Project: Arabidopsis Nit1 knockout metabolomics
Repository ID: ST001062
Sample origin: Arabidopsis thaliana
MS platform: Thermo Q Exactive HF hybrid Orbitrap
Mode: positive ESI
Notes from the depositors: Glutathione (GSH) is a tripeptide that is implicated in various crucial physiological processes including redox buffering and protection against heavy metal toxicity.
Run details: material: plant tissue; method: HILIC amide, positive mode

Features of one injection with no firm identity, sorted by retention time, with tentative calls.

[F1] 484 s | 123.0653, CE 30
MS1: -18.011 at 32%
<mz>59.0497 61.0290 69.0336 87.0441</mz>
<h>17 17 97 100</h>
<annotation>"C3H7O+" "C2H5O2+" "C4H5O+" "C4H7O2+"</annotation>
Assignment: Tentatively Erythritol, OCC(O)C(O)CO or a related isomer (C4H10O4, [M+H]+). Likely class: Organooxygen compounds.
Ranked candidates for C4H10O4 [M+H]+: 0.38 Erythritol, OCC(O)C(O)CO; 0.05 butane-1,2,3,3-tetrol, CC(O)(O)C(O)CO; 0.05 butane-1,1,3,4-tetrol, OCC(O)CC(O)O; 0.52 not listed

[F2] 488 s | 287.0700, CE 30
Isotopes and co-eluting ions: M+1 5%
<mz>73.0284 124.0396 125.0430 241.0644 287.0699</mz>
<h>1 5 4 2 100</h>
<annotation>"C3H5O2+" "C6H6NO2+" "C7H9S+" "C10H13N2O3S+" "C11H15N2O5S+ precursor"</annotation>
Assignment: Ion formula C11H15N2O5S+; adduct and structure open. A better scan would help confirm this.

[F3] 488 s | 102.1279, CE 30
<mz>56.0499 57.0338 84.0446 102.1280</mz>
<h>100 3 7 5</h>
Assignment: Ion formula C6H16N+; adduct and structure open. The spectrum may be mixed.

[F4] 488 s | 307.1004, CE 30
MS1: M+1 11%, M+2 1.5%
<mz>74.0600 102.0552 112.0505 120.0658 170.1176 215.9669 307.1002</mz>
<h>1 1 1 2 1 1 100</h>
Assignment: Tentative composition C10H20NaO9+. Another ion of the same compound would help confirm this.

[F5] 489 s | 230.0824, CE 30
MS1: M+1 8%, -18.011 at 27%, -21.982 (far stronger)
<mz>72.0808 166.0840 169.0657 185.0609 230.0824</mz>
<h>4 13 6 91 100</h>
<annotation>"C4H10N+" "C7H13NNaO2+" "C7H14NaOS+" "C7H14NaO2S+" "C8H17NNaO3S+ precursor"</annotation>
Assignment: Ion C8H17NNaO3S+, likely [M+Na]+ of C8H17NO3S; structure open. Likely class: Carboxylic acids and derivatives.

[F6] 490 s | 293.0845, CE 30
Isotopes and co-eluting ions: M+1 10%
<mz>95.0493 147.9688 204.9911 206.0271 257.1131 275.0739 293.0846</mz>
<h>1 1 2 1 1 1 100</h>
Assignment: Tentative composition C9H18NaO9+. A better scan would help confirm this.

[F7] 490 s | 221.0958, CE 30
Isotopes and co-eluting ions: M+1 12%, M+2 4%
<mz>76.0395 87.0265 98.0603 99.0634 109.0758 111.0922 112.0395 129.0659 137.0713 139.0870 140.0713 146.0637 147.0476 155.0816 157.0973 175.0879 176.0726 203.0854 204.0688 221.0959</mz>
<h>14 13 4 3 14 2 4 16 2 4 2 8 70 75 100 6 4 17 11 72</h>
<annotation>"C2H6NO2+" "C4H7S+" "" "" "C6H9N2+" "" "" "C5H9N2O2+" "" "" "" "C6H12NOS+" "C6H11O2S+" "C7H11N2O2+" "C7H13N2O2+" "" "" "C8H15N2O2S+" "C8H14NO3S+" "C8H17N2O3S+ precursor"</annotation>
Assignment: Ion C8H17N2O3S+, likely [M+H]+ of C8H16N2O3S; structure open.

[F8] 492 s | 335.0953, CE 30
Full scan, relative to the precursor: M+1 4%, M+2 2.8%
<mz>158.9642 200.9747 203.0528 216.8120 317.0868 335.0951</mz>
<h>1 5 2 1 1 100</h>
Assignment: Tentative composition C11H20NaO10+.
